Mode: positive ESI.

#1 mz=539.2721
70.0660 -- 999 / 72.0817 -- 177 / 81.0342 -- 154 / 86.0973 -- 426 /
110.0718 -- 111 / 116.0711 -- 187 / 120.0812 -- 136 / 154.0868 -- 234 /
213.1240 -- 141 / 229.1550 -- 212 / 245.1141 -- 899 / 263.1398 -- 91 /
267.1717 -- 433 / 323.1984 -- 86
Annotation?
Low-mass fragments fit 154.0868 C8H12NO2+, 120.0812 C8H10N+, 116.0711 C5H10NO2+, 110.0718 C5H8N3+, 86.0973 C5H12N+, 81.0342 C5H5O+, 72.0817 C4H10N+, 70.0660 C4H8N+. Possible markers: 86.0973 (leucine or isoleucine immonium), 70.0660 (proline immonium). No confident formula. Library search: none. Elutes at 504 s.

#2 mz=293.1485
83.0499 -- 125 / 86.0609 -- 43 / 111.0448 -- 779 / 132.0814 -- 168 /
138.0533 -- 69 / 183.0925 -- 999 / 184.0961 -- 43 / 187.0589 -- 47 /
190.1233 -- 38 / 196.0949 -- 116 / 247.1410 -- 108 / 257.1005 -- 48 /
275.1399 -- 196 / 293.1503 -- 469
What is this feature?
Mass differences fit H2O to 275.1399. Candidate ion formulas, none certain: C15H21N2O4+ 0.81. Top candidate: [M+H]+ of C15H20N2O4. Assuming C15H21N2O4+: assigned ions: 275.1399 C15H19N2O3+, 183.0925 C12H11N2+, 132.0814 C9H10N+, 111.0448 C6H7O2+, 86.0609 C4H8NO+, 83.0499 C5H7O+. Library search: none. Elutes at 503 s.

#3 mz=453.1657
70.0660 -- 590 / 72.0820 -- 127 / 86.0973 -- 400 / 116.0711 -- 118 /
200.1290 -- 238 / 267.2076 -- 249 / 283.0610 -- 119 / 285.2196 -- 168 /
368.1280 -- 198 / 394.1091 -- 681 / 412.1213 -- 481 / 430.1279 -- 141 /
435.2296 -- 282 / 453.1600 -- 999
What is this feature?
Low-mass fragments fit 116.0711 C5H10NO2+, 86.0973 C5H12N+, 70.0660 C4H8N+. Possible markers: 86.0973 (leucine or isoleucine immonium), 70.0660 (proline immonium). No confident formula. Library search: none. Elutes at 504 s.

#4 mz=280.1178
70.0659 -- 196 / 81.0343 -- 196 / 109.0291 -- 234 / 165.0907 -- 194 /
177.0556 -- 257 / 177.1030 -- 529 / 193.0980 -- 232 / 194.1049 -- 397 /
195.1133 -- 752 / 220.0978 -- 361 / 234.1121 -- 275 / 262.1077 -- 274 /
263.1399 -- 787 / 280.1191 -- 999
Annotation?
Best ion formula, uncertain: C14H18NO5+. Elutes at 504 s.

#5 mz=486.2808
70.0660 -- 265 [C4H8N+] / 72.0820 -- 82 [C4H10N+] / 86.0973 -- 188 [C5H12N+] / 120.0812 -- 62 [C8H10N+] /
214.1081 -- 999 [C10H16NO4+] / 233.1655 -- 110 [C14H21N2O+] / 261.1611 -- 129 [C15H21N2O2+] / 309.1812 -- 85 [C16H25N2O4+] /
311.1758 -- 137 / 327.1929 -- 820 [C16H27N2O5+] / 355.1887 -- 102 [C17H27N2O6+] / 392.2556 -- 102 [C21H34N3O4+ loss of C2H6O4] /
468.2743 -- 208 [C23H38N3O7+ loss of H2O] / 486.2797 -- 82 [precursor]
Identity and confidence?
Ion C23H40N3O8+, likely [M+H]+ of C23H39N3O8; structure open. Elutes at 503 s.

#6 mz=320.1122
70.0659 -- 379 [C4H8N+] / 130.0868 -- 999 [C6H12NO2+] / 136.0764 -- 466 [C8H10NO+] / 177.1030 -- 481 /
195.1136 -- 649 / 205.1344 -- 417 / 206.0456 -- 690 [C10H8NO4+] / 213.1238 -- 298 /
247.1446 -- 349 / 275.1399 -- 351 / 284.1773 -- 320 / 297.1306 -- 323 /
302.1036 -- 439 [C16H16NO5+ loss of H2O] / 320.1129 -- 963 [precursor]
Annotation?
Best ion formula, uncertain: C16H18NO6+. A better scan would help confirm this. Elutes at 502 s.

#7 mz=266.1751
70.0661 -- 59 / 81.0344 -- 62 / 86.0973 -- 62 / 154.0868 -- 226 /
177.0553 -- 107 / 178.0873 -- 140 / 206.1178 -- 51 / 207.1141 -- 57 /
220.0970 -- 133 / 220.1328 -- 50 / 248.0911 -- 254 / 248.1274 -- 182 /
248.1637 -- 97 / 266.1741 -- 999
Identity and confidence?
Low-mass fragments fit 154.0868 C8H12NO2+, 86.0973 C5H12N+, 81.0344 C5H5O+, 70.0661 C4H8N+. Possible markers: 86.0973 (leucine or isoleucine immonium), 70.0661 (proline immonium). No confident formula. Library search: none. Elutes at 504 s.

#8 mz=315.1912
70.0660 -- 123 [C4H8N+] / 86.0973 -- 96 [C5H12N+] / 116.0712 -- 108 [C5H10NO2+] / 144.1024 -- 999 [C7H14NO2+] /
156.1389 -- 502 [C9H18NO+] / 181.0703 -- 66 / 195.0927 -- 57 / 197.1289 -- 74 [C10H17N2O2+] /
213.0786 -- 103 / 214.0873 -- 58 / 220.0763 -- 62 / 256.0976 -- 208 /
269.1228 -- 69 / 297.1245 -- 102
Which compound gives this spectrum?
Ion C15H27N2O5+, likely [M+H]+ of C15H26N2O5; structure open. Elutes at 502 s.

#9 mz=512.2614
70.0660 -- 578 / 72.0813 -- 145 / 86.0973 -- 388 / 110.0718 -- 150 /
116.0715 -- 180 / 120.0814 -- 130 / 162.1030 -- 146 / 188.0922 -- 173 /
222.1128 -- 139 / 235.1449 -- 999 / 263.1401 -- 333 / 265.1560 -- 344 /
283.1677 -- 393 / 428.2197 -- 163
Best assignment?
Low-mass fragments fit 162.1030 C9H12N3+, 120.0814 C8H10N+, 116.0715 C5H10NO2+, 110.0718 C5H8N3+, 86.0973 C5H12N+, 72.0813 C4H10N+, 70.0660 C4H8N+. Possible markers: 110.0718 (histidine immonium), 86.0973 (leucine or isoleucine immonium), 70.0660 (proline immonium). No confident formula. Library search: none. Elutes at 502 s.

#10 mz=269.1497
70.0661 -- 124 [C4H8N+] / 86.0973 -- 244 [C5H12N+] / 110.0608 -- 264 [C6H8NO+] / 112.1126 -- 129 [C7H14N+] /
145.0291 -- 121 [C9H5O2+] / 151.0874 -- 108 [C8H11N2O+] / 153.0551 -- 133 [C8H9O3+] / 177.0553 -- 734 [C10H9O3+ loss of C3H12N2O] /
181.0979 -- 472 [C9H13N2O2+ loss of C4H8O2] / 223.1080 -- 223 [C11H15N2O3+ loss of C2H6O] / 223.1447 -- 186 [C12H19N2O2+ loss of CH2O2] / 223.1812 -- 245 /
251.1405 -- 153 [C13H19N2O3+ loss of H2O] / 252.1602 -- 999
Best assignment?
Ion C13H21N2O4+, likely [M+H]+ of C13H20N2O4; structure open. Elutes at 502 s.

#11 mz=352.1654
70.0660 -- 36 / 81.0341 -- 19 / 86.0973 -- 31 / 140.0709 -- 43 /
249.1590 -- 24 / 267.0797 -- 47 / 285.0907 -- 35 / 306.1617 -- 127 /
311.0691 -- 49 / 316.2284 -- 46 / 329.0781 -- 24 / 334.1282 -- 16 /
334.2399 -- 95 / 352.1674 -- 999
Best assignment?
Ion C20H22N3O3+, likely [M+H]+ of C20H21N3O3; structure open. Elutes at 504 s.

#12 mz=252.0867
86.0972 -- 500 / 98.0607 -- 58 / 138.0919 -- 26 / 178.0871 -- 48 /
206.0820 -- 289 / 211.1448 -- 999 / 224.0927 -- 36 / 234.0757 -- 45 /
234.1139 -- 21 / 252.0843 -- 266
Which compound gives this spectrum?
The ion is C12H14NO5+. This ion alone may not settle the call. Elutes at 503 s.

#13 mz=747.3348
70.0660 -- 514 [C4H8N+] / 72.0816 -- 57 [C4H10N+] / 84.0451 -- 64 [C4H6NO+] / 86.0974 -- 93 [C5H12N+] /
110.0718 -- 61 [C5H8N3+] / 116.0711 -- 38 / 120.0813 -- 604 [C8H10N+] / 140.0714 -- 38 /
166.0869 -- 999 [C9H12NO2+] / 181.0978 -- 585 [C9H13N2O2+] / 209.0929 -- 673 [C10H13N2O3+] / 217.1333 -- 39 /
263.1394 -- 86 [C14H19N2O3+] / 356.1638 -- 36
Best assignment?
Best ion formula, uncertain: C38H47N6O10+. Elutes at 503 s.
Possible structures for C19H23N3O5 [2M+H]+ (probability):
O=C1CCC(C(=O)NC(Cc2ccccc2)C(=O)N2CCCC2C(=O)O)N1: 7%
O=C1CCC(C(=O)N2CCCC2C(=O)NC(Cc2ccccc2)C(=O)O)N1 (in silico): 3%
other: 90%

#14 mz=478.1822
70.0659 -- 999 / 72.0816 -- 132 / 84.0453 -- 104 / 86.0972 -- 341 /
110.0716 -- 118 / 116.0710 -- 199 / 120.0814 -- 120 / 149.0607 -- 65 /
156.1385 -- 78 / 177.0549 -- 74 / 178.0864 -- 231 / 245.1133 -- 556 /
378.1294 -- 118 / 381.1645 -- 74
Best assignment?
Low-mass fragments fit 120.0814 C8H10N+, 116.0710 C5H10NO2+, 110.0716 C5H8N3+, 86.0972 C5H12N+, 84.0453 C4H6NO+, 72.0816 C4H10N+, 70.0659 C4H8N+. Possible markers: 86.0972 (leucine or isoleucine immonium), 70.0659 (proline immonium). No confident formula. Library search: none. Elutes at 504 s.

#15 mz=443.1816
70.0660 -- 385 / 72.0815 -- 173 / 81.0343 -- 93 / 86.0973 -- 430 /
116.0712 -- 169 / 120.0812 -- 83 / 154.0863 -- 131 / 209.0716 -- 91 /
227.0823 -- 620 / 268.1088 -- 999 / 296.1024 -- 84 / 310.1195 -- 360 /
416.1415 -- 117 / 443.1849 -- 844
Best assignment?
Low-mass fragments fit 120.0812 C8H10N+, 116.0712 C5H10NO2+, 86.0973 C5H12N+, 81.0343 C5H5O+, 72.0815 C4H10N+, 70.0660 C4H8N+. Possible markers: 86.0973 (leucine or isoleucine immonium), 70.0660 (proline immonium). No confident formula. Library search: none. Elutes at 504 s.

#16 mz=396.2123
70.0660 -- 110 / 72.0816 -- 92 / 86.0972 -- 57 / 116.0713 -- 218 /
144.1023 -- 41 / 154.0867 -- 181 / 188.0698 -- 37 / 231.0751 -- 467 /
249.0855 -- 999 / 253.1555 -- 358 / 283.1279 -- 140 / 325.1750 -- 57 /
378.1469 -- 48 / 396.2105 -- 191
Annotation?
Low-mass fragments fit 154.0867 C8H12NO2+, 116.0713 C5H10NO2+, 86.0972 C5H12N+, 72.0816 C4H10N+, 70.0660 C4H8N+. No confident formula. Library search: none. Elutes at 502 s.

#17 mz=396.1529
70.0660 -- 72 [C4H8N+] / 72.0816 -- 52 [C4H10N+] / 86.0972 -- 30 [C5H12N+] / 116.0713 -- 125 [C5H10NO2+] /
144.1025 -- 26 [C7H14NO2+] / 154.0869 -- 109 [C8H12NO2+] / 231.0751 -- 276 [C10H12N2NaO3+] / 237.1236 -- 24 [C12H17N2O3+] /
249.0853 -- 570 [C10H14N2NaO4+] / 253.1555 -- 223 [C13H21N2O3+] / 283.1275 -- 81 / 325.1748 -- 33 /
378.1458 -- 27 / 396.1557 -- 999 [precursor]
Annotation?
Best ion formula, uncertain: C19H23N3NaO5+. Elutes at 502 s.

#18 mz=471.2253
70.0660 -- 999 [C4H8N+] / 72.0816 -- 133 [C4H10N+] / 81.0339 -- 56 [C5H5O+] / 86.0972 -- 467 [C5H12N+] /
116.0712 -- 264 [C5H10NO2+] / 120.0816 -- 108 [C8H10N+] / 199.1085 -- 103 [C9H15N2O3+] / 209.1290 -- 260 [C11H17N2O2+] /
213.1243 -- 497 [C10H17N2O3+] / 215.1395 -- 155 [C10H19N2O3+] / 227.1037 -- 190 [C10H15N2O4+] / 243.1351 -- 237 [C11H19N2O4+] /
245.1128 -- 395 / 453.1689 -- 56
Identity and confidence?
Best ion formula, uncertain: C24H31N4O6+. Elutes at 503 s.
Possible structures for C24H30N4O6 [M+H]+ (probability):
O=C1CCC(C(=O)NC(Cc2ccccc2)C(=O)N2CCCC2C(=O)N2CCCC2C(=O)O)N1 (in silico): 13%
other: 87%

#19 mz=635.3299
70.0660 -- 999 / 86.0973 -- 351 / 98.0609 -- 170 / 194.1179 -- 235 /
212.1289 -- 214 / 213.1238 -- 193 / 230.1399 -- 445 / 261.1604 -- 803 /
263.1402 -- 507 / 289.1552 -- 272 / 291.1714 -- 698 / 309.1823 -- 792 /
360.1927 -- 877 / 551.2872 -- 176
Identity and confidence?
Low-mass fragments fit 98.0609 C5H8NO+, 86.0973 C5H12N+, 70.0660 C4H8N+. Possible markers: 86.0973 (leucine or isoleucine immonium), 70.0660 (proline immonium). No confident formula. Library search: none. Elutes at 502 s.

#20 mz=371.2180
70.0660 -- 230 [C4H8N+] / 81.0343 -- 215 [C5H5O+] / 86.0972 -- 392 [C5H12N+] / 98.0974 -- 162 [C6H12N+] /
164.1075 -- 743 [C10H14NO+] / 168.1023 -- 144 [C9H14NO2+] / 196.1338 -- 462 [C11H18NO2+] / 210.1130 -- 417 [C11H16NO3+] /
212.1288 -- 664 [C11H18NO3+] / 277.1927 -- 242 [C16H25N2O2+ loss of C2H6O4] / 317.1290 -- 163 / 323.1978 -- 999 [C17H27N2O4+ loss of CH4O2] /
353.1725 -- 214 / 353.2168 -- 184
Which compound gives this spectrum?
Ion C18H31N2O6+, likely [M+H]+ of C18H30N2O6; structure open. Elutes at 504 s.

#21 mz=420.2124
70.0660 -- 348 [C4H8N+] / 72.0817 -- 78 [C4H10N+] / 81.0343 -- 60 [C5H5O+] / 86.0972 -- 137 [C5H12N+] /
116.0714 -- 71 [C5H10NO2+] / 120.0816 -- 121 [C8H10N+] / 128.0711 -- 118 [C6H10NO2+] / 162.0592 -- 83 /
166.0876 -- 67 [C9H12NO2+] / 181.0987 -- 57 [C9H13N2O2+] / 204.0668 -- 111 [C11H10NO3+] / 277.1938 -- 104 /
402.1613 -- 62 / 420.2162 -- 999 [precursor]
What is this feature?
Best ion formula, uncertain: C21H30N3O6+. This ion alone may not settle the call. Elutes at 504 s.

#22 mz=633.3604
70.0660 -- 591 [C4H8N+] / 72.0816 -- 186 [C4H10N+] / 84.0452 -- 36 / 86.0972 -- 368 [C5H12N+] /
102.0554 -- 56 [C4H8NO2+] / 110.0719 -- 59 [C5H8N3+] / 116.0711 -- 174 [C5H10NO2+] / 120.0813 -- 153 [C8H10N+] /
213.1242 -- 999 [C10H17N2O3+] / 241.0822 -- 36 / 245.1126 -- 40 / 279.1353 -- 134 [C14H19N2O4+] /
280.1375 -- 95 / 280.1680 -- 47
Which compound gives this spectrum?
Best ion formula, uncertain: C31H49N6O8+. The call may need more than this one scan. Elutes at 503 s.

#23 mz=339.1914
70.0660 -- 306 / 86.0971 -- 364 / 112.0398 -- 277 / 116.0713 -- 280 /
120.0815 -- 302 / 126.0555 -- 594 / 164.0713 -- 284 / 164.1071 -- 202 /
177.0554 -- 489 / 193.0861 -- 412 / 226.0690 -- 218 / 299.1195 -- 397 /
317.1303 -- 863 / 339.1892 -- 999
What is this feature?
Low-mass fragments fit 126.0555 C6H8NO2+, 120.0815 C8H10N+, 116.0713 C5H10NO2+, 112.0398 C5H6NO2+, 86.0971 C5H12N+, 70.0660 C4H8N+. Possible markers: 120.0815 (phenylalanine immonium), 86.0971 (leucine or isoleucine immonium), 70.0660 (proline immonium). No confident formula. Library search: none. Elutes at 503 s.

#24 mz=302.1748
70.0661 -- 112 [C4H8N+] / 72.0816 -- 51 [C4H10N+] / 81.0343 -- 46 [C5H5O+] / 86.0973 -- 130 [C5H12N+] /
109.0291 -- 84 [C6H5O2+] / 144.1025 -- 44 [C7H14NO2+] / 177.1031 -- 288 / 198.0925 -- 46 [C13H12NO+] /
256.0965 -- 48 / 275.1401 -- 54 / 284.0914 -- 71 / 284.1290 -- 68 /
284.1668 -- 41 [C18H22NO2+ loss of H2O] / 302.1754 -- 999 [precursor]
Best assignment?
Best ion formula, uncertain: C18H24NO3+. The call may need more than this one scan. Elutes at 502 s.

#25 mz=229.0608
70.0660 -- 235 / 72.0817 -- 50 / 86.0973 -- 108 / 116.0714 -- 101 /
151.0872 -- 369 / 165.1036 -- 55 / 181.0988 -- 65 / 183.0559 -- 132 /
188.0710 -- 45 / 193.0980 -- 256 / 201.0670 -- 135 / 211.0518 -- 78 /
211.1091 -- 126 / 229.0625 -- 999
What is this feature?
Ion C12H9N2O3+, likely [M+H]+ of C12H8N2O3; structure open. Elutes at 502 s.

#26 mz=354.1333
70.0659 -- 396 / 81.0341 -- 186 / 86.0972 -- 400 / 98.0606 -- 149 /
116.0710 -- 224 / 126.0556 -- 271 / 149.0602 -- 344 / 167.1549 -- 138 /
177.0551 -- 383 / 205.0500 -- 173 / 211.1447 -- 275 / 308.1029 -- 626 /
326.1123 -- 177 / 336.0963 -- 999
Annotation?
Best ion formula, uncertain: C20H20NO5+. This ion alone may not settle the call. Elutes at 503 s.

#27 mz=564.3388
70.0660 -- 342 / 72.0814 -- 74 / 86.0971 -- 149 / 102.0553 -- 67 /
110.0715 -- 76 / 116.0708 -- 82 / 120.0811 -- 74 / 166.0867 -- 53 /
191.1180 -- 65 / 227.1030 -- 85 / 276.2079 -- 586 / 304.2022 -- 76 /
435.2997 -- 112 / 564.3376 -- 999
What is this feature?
Mass differences fit C5H7NO3 to 435.2997. Low-mass fragments fit 120.0811 C8H10N+, 116.0708 C5H10NO2+, 110.0715 C5H8N3+, 102.0553 C4H8NO2+, 86.0971 C5H12N+, 72.0814 C4H10N+, 70.0660 C4H8N+. Possible markers: 86.0971 (leucine or isoleucine immonium), 70.0660 (proline immonium). Candidate ion formulas, none certain: C28H46N5O7+ 0.14. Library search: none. Elutes at 504 s.

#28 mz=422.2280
70.0660 -- 394 [C4H8N+] / 72.0816 -- 226 [C4H10N+] / 86.0973 -- 513 [C5H12N+] / 110.0717 -- 140 [C5H8N3+] /
116.0713 -- 215 [C5H10NO2+] / 120.0814 -- 107 [C8H10N+] / 130.0868 -- 999 [C6H12NO2+] / 166.0871 -- 83 [C9H12NO2+] /
178.0870 -- 336 [C10H12NO2+] / 229.1559 -- 226 [C11H21N2O3+] / 263.1394 -- 127 [C14H19N2O3+] / 279.1711 -- 344 [C15H23N2O3+] /
404.1475 -- 127 / 422.2296 -- 616 [precursor]
Identity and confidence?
Best ion formula, uncertain: C21H32N3O6+. A better scan would help confirm this. Elutes at 503 s.

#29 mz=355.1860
70.0660 -- 642 [C4H8N+] / 72.0817 -- 999 [C4H10N+] / 81.0339 -- 151 [C5H5O+] / 86.0974 -- 363 [C5H12N+] /
116.0712 -- 690 [C5H10NO2+] / 162.0917 -- 152 [C10H12NO+] / 181.0979 -- 359 [C9H13N2O2+] / 207.1014 -- 334 /
211.1451 -- 455 [C11H19N2O2+] / 309.1092 -- 191 / 309.1862 -- 267 / 310.1566 -- 712 /
319.1682 -- 370 / 337.1059 -- 363
Annotation?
Ion C17H27N2O6+, likely [M+H]+ of C17H26N2O6; structure open. Elutes at 503 s.

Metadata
Source given for the study: cereal vinegar sediment (food)
Acquired on: Q Exactive HF-X
Study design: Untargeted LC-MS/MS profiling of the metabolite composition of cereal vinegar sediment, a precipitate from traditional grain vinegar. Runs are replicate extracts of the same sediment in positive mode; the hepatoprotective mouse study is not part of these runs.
Sample metadata: extract: 80% methanol; method: positive mode, HSS T3, Q Exactive HF-X; material: cereal vinegar sediment
Title: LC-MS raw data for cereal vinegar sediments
Tags: cereal vinegar sediment, LC-MS
Accession: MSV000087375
